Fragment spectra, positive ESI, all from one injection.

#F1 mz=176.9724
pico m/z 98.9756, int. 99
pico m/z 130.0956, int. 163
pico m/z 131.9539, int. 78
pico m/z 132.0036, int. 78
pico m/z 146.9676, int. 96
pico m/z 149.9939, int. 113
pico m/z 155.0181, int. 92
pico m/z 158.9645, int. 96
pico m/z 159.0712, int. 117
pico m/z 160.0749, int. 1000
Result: Best ion formula, uncertain: CH7O6P2+. Much of the strong signal is not assigned to this ion. Retention time: 0.6 min.

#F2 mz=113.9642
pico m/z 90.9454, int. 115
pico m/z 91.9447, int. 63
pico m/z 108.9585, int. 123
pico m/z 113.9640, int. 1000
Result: Likely iron adduct ion: FeC2H4NO+. This scan alone may not settle the call. Retention time: 1.4 min.

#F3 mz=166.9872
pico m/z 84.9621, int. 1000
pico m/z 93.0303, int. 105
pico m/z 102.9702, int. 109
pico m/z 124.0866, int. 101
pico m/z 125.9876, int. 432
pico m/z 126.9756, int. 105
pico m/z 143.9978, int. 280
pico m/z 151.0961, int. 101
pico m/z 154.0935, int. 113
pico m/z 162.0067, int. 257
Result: Likely inorganic or metal-containing ion. Retention time: 1.3 min.

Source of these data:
Species: Mus musculus
Instrument: maXis
Treatment: saline, Streptococcus
Material: serum
Title: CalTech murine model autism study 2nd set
